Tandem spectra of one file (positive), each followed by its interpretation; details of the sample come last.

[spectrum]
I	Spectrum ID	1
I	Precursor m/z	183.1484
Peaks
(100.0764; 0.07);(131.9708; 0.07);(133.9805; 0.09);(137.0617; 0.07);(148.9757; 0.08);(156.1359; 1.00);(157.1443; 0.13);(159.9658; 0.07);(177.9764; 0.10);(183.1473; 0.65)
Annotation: The ion is C10H19N2O+. This scan alone may not settle the call. Much of the strong signal is not assigned to this ion. Retention 3.2 min.

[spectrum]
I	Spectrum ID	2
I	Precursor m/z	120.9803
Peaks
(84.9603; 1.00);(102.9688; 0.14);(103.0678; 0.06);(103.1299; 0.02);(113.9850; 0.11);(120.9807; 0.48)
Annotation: Reads as inorganic or metal-containing ion. This scan alone may not settle the call. (p = 0.75). Retention 3.7 min.

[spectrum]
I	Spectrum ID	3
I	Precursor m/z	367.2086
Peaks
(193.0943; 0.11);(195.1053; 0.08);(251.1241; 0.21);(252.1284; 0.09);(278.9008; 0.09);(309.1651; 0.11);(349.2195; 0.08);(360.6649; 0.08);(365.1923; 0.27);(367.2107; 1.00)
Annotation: Best ion formula, uncertain: C18H32NaO6+. This ion alone may not settle the call. Retention 3.4 min.

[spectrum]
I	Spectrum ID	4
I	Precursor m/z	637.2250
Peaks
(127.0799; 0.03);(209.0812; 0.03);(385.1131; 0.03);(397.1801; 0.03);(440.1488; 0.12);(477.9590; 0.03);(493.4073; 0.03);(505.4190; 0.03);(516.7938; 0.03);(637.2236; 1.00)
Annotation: Best ion formula, uncertain: C32H38NaO12+. This scan alone may not settle the call. (p = 0.68). Retention 3.8 min.
Possible structures for C32H38O12 [M+Na]+ (probability): buddlenol C, COc1cc(C(O)C(CO)Oc2c(OC)cc(C3OCC4C(c5cc(OC)c(O)c(OC)c5)OCC34)cc2OC)ccc1O: 9% | COc1ccc(C(O)C(CO)Oc2c(OC)cc(C3OCC4C(c5cc(OC)c(O)c(OC)c5)OCC34)cc2OC)cc1O: 4% | COc1cc(C(O)C(CO)Oc2c(OC)cc(C3OC(c4cc(OC)c(O)c(OC)c4)C4COCC34)cc2OC)ccc1O: 4% | COc1cc(C(O)C(OC)Oc2c(OC)cc(C3OCC4C(c5cc(OC)c(O)c(OC)c5)OCC34)cc2OC)ccc1O: 3% | other: 80%
Annotated peaks: 209.0812 C11H13O4+ | 637.2236 C32H38NaO12+ precursor

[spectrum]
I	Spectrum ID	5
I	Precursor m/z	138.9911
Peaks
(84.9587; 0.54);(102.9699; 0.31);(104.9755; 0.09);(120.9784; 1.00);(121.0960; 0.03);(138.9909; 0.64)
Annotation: Likely calcium adduct ion: CaCH7O5+. (p = 0.79). Retention 3.9 min.

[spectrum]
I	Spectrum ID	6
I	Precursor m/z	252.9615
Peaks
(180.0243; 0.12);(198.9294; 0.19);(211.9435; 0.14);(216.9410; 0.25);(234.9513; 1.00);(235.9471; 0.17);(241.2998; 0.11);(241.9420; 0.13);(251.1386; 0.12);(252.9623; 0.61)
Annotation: Reads as inorganic or metal-containing ion. (p = 0.80). Retention 3.2 min.

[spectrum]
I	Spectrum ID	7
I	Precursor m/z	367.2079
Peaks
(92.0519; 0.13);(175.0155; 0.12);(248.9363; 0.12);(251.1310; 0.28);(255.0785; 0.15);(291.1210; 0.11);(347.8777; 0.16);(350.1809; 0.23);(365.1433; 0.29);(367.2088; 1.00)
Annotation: Best ion formula, uncertain: C18H32NaO6+. This ion alone may not settle the call. Retention 3.4 min.

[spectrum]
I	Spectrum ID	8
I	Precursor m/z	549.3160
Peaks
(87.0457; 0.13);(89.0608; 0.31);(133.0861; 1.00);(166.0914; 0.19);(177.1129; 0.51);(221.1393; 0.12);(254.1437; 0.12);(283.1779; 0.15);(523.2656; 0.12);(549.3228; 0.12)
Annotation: Best ion formula, uncertain: C23H49O14+. This scan alone may not settle the call. (p = 0.70). Retention 3.5 min.
Possible structures for C23H48O14 [M+H]+ (probability): OCCOCCOCCOCCOCCOC(CO)(CO)OCCOCCOCCOCCOCCO: 25% | other: 75%
Annotated peaks: 87.0457 C4H7O2+ | 89.0608 C4H9O2+ | 133.0861 C6H13O3+ | 177.1129 C8H17O4+ | 221.1393 C10H21O5+ | 283.1779 C12H27O7+

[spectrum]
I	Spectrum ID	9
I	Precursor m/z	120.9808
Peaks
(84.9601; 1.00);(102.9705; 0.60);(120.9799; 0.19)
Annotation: Reads as inorganic or metal-containing ion. This scan alone may not settle the call. (p = 0.77). Retention 3.8 min.

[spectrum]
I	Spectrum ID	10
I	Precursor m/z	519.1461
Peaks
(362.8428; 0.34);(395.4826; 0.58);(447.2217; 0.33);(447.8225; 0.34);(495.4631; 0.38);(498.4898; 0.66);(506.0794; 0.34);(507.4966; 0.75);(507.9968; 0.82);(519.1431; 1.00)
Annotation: Best ion formula, uncertain: C23H28NaO12+. This ion alone may not settle the call. Much of the strong signal is not assigned to this ion. Retention 3.3 min.

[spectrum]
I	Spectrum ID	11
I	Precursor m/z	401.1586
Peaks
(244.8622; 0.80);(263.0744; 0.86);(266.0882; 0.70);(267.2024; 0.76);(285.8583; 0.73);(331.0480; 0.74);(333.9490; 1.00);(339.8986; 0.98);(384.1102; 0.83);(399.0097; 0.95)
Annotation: Best ion formula, uncertain: C22H25O7+. This scan alone may not settle the call. Much of the strong signal is not assigned to this ion. Retention 3.1 min.

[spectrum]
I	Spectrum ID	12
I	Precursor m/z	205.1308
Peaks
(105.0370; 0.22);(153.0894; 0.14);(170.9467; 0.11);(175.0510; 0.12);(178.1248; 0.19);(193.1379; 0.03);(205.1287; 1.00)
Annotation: The ion is C10H18N2NaO+. This scan alone may not settle the call. Retention 3.3 min.

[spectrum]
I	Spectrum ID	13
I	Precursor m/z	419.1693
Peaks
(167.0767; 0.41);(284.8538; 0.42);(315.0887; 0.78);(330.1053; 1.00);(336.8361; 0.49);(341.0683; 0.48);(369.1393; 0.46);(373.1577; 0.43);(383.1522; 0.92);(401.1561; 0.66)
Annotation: Best ion formula, uncertain: C22H27O8+. Much of the strong signal is not assigned to this ion. Retention 3.1 min.

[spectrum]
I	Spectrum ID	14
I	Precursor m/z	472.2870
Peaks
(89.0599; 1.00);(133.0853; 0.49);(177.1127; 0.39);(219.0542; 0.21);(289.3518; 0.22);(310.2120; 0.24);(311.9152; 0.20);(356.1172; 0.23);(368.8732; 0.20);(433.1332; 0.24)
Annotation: Fragments with one fitting formula: 89.0599 C4H9O2+. Retention 3.4 min.

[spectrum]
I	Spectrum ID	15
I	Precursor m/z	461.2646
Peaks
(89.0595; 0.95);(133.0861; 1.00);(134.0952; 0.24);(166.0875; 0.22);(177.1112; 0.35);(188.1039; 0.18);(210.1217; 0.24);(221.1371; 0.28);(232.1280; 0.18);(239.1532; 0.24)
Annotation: Tentative formulas, best first: C25H37N2O6+ (84% of fragment height). Fragments with one fitting formula: 89.0595 C4H9O2+. Retention 3.4 min.

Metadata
Sample origin: Homo sapiens
Acquired on: maXis
Material: facial skin swab
Clinical group: healthy
Extract: ethanol-water 1:1
Method: C18 reverse phase, ESI positive, maXis
Project: Shiseido skin samples
